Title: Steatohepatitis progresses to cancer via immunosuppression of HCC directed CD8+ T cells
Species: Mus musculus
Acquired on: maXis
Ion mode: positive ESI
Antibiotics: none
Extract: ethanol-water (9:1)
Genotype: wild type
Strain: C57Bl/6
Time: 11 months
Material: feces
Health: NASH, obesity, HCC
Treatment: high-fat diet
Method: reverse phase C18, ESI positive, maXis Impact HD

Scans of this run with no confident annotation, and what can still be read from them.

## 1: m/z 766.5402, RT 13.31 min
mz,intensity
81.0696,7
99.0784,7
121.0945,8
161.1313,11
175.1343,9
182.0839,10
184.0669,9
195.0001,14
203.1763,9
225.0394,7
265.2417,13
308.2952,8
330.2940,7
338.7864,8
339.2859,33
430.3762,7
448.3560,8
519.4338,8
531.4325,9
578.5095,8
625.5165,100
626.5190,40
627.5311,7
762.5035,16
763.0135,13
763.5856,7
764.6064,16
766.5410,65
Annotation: Likely the lipid PE 38:5 (C43H76NO8P, [M+H]+).

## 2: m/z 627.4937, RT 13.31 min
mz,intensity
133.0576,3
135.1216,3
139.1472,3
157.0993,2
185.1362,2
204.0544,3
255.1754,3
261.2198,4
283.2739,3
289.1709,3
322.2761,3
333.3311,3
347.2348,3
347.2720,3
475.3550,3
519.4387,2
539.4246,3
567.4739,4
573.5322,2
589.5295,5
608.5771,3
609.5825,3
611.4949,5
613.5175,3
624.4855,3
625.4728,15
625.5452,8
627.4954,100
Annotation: Best ion formula, uncertain: C40H67O5+. This scan alone may not settle the call.

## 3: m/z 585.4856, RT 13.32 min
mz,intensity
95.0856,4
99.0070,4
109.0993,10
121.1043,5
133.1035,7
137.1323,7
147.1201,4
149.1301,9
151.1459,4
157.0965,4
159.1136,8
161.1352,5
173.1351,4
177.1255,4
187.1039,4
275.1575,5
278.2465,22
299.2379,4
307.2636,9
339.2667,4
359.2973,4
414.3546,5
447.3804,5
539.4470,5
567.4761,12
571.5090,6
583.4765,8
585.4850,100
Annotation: Fragments: 567.4761 C38H63O3+, 447.3804 C29H51O3+, 307.2636 C20H35O2+, 149.1301 C11H17+, 137.1323 C10H17+, 109.0993 C8H13+. Best ion formula, uncertain: C38H65O4+.

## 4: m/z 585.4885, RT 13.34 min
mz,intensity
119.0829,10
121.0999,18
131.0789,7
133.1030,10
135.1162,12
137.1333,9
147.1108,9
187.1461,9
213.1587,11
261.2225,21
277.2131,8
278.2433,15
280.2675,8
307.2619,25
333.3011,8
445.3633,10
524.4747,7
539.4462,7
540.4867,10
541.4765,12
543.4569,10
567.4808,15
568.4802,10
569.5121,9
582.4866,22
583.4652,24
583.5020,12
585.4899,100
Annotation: Best ion formula, uncertain: C38H65O4+. This scan alone may not settle the call.

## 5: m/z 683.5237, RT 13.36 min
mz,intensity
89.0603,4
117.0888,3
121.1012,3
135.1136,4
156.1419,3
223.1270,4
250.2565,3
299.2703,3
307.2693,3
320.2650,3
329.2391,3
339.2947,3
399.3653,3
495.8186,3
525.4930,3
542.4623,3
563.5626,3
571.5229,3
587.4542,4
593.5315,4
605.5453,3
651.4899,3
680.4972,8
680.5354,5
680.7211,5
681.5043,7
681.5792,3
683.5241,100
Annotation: Best ion formula, uncertain: C43H71O6+. This scan alone may not settle the call.

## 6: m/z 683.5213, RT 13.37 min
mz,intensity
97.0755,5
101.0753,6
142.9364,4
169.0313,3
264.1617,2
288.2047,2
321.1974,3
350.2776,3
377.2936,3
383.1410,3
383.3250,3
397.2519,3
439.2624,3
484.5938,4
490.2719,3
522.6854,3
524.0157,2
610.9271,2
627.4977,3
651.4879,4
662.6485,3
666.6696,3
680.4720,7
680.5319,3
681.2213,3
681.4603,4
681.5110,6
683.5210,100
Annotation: Best ion formula, uncertain: C43H71O6+. This scan alone may not settle the call.

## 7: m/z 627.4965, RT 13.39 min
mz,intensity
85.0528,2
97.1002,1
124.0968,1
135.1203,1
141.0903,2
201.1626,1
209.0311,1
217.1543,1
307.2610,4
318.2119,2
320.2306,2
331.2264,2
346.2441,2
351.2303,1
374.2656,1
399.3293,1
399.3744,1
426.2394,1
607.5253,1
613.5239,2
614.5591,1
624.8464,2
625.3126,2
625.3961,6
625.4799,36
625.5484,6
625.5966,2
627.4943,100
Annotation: Best ion formula, uncertain: C40H67O5+. This scan alone may not settle the call.

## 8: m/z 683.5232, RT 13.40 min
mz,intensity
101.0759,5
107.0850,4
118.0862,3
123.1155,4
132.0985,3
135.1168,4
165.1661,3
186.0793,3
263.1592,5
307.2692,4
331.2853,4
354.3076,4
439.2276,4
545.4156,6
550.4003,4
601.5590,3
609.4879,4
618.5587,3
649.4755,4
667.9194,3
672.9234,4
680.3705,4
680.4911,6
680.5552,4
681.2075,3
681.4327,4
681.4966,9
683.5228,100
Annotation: Best ion formula, uncertain: C43H71O6+. This scan alone may not settle the call.

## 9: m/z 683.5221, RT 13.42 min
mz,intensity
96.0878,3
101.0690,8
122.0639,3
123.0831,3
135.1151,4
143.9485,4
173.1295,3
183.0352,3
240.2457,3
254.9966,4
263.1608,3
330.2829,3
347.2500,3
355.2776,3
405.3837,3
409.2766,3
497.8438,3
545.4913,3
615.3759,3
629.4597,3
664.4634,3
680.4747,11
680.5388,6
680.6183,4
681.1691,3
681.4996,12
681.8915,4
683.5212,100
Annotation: Best ion formula, uncertain: C43H71O6+. This scan alone may not settle the call.

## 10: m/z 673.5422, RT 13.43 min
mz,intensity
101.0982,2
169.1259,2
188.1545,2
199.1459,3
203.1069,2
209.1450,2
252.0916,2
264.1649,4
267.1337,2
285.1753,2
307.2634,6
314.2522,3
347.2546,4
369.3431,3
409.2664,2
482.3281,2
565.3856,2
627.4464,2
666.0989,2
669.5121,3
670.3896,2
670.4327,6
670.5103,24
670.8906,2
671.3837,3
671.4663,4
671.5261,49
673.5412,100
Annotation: Best ion formula, uncertain: C42H73O6+. This scan alone may not settle the call.

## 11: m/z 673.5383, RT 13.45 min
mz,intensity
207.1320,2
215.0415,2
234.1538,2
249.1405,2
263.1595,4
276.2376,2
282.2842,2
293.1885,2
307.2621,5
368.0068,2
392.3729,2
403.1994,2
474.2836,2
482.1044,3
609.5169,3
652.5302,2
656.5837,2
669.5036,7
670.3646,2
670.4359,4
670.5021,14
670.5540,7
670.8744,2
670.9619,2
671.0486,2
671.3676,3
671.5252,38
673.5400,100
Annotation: Best ion formula, uncertain: C42H73O6+.

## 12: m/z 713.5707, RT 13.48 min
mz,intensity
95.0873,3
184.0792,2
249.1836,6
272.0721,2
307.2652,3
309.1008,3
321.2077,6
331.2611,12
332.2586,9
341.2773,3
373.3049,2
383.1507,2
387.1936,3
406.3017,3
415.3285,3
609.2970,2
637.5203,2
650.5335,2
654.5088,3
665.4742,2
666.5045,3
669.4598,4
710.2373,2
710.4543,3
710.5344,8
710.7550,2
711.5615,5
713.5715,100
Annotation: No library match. No confident formula.

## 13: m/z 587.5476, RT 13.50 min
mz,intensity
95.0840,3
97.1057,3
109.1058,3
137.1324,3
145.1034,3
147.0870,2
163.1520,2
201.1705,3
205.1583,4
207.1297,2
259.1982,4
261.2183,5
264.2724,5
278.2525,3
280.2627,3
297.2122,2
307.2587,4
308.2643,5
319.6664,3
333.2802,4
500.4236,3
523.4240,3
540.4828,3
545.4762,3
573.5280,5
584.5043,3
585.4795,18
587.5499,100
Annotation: Best ion formula, uncertain: C36H72N2NaO2+. This ion alone may not settle the call.

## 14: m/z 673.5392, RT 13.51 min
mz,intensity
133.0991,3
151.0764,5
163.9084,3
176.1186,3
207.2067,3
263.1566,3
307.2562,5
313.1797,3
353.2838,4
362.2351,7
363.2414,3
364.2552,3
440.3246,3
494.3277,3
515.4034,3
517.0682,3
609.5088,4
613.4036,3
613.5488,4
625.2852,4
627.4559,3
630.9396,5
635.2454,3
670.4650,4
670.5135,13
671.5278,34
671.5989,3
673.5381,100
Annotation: Best ion formula, uncertain: C42H73O6+. This scan alone may not settle the call.

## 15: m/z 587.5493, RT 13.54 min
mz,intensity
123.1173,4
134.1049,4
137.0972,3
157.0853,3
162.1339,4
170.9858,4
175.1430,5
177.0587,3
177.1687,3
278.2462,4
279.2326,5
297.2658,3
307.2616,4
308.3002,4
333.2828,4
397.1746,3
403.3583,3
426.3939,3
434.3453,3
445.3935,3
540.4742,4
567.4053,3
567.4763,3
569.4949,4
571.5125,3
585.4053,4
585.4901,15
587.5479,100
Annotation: Best ion formula, uncertain: C36H72N2NaO2+. This ion alone may not settle the call.

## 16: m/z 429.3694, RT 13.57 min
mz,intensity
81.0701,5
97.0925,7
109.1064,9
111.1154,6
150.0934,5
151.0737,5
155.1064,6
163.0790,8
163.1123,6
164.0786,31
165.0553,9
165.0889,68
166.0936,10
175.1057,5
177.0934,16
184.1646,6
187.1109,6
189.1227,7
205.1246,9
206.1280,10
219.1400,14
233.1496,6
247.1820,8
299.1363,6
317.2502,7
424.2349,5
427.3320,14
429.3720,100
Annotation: Ion formula C29H49O2+; adduct and structure open.

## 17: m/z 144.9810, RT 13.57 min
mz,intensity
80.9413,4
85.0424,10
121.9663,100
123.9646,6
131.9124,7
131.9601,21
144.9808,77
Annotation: Best ion formula, uncertain: C5H2N2NaS+. This scan alone may not settle the call. Some main peaks are unassigned, so the spectrum may be mixed.

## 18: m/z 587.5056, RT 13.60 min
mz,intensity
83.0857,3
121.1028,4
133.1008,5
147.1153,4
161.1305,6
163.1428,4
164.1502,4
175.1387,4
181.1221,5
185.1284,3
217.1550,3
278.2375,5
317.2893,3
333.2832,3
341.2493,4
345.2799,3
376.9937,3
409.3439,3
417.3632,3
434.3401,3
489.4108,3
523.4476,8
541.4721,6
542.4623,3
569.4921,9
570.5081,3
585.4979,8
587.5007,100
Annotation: Best ion formula, uncertain: C38H67O4+. This scan alone may not settle the call.

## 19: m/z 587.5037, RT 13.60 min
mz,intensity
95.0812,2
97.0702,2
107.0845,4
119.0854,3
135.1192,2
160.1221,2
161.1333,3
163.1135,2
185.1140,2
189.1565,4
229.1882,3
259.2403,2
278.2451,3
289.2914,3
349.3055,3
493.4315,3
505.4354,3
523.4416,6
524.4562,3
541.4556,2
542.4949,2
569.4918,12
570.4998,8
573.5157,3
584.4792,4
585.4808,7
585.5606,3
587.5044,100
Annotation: Best ion formula, uncertain: C38H67O4+. This scan alone may not settle the call.
